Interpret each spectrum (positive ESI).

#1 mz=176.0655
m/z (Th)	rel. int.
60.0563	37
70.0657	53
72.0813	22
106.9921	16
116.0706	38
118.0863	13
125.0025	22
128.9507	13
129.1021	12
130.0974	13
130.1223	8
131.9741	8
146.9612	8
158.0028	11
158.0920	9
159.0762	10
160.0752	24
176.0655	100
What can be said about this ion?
Not annotated. It comes off at 22 s.

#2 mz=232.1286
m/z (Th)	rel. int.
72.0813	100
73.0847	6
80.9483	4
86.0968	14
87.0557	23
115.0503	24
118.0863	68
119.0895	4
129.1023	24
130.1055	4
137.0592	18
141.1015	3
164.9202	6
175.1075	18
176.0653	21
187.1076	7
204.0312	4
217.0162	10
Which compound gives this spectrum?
[M+H]+ of C9H17N3O4; a weak lead is Gly-Gly-Val, CC(C)C(NC(=O)CNC(=O)CN)C(=O)O or something close to it. Class: Carboxylic acids and derivatives. It comes off at 23 s.
Candidates for C9H17N3O4 [M+H]+, with the chance of each: Gly-Gly-Val, CC(C)C(NC(=O)CNC(=O)CN)C(=O)O 65%; 2-[[2-[(2-aminoacetyl)amino]acetyl]amino]pentanoic acid, CCCC(NC(=O)CNC(=O)CN)C(=O)O 5%; not listed 30%
Annotated peaks: 72.0813: C4H10N+; 86.0968: C5H12N+; 87.0557: C3H7N2O+; 115.0503: C4H7N2O2+; 118.0863: C5H12NO2+; 129.1023: C6H13N2O+; 137.0592: C8H9O2+; 175.1075: C7H15N2O3+; 187.1076: C8H15N2O3+

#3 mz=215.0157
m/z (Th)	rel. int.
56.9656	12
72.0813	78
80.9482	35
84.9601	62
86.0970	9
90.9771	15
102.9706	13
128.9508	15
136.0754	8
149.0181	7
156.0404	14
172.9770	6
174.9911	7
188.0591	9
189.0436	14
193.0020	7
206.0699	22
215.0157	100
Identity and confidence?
No annotation. It comes off at 20 s.

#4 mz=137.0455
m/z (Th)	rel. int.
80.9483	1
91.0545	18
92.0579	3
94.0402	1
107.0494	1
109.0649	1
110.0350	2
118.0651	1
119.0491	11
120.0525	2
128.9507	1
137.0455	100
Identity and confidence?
Ion formula C5H5N4O+; adduct and structure open. It comes off at 20 s.

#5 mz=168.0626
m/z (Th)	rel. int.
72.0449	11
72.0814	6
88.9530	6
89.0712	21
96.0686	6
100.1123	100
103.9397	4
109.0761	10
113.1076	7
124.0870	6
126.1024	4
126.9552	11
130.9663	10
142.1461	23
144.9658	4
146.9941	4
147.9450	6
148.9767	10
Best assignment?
Ion formula C6H11NNaO3+; adduct and structure open. Another ion of the same compound would help confirm this. Some main peaks are unassigned, so the spectrum may be mixed. It comes off at 22 s.

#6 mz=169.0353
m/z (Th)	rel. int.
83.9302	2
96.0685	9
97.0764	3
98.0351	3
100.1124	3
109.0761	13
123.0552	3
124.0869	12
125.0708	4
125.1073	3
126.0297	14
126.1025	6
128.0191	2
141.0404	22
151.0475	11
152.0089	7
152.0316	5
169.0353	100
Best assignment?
[M+H]+ of C5H4N4O3, probably Uric acid, O=c1[nH]c(=O)c2[nH]c(O)nc2[nH]1. It comes off at 18 s.

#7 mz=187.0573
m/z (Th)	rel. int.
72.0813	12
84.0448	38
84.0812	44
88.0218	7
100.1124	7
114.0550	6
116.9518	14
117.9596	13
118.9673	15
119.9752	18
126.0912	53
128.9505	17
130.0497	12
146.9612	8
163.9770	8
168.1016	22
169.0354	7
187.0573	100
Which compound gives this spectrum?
Low-mass fragments fit 130.0497 C5H8NO3+, 114.0550 C5H8NO2+. It comes off at 18 s.

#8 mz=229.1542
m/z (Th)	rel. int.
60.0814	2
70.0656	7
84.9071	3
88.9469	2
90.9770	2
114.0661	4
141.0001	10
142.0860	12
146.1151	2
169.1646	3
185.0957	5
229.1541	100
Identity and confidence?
Best ion formula, uncertain: C11H21N2O3+. It comes off at 23 s.

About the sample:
Source: Homo sapiens
Mass spectrometer: Q Exactive
Material: blood plasma
Dataset: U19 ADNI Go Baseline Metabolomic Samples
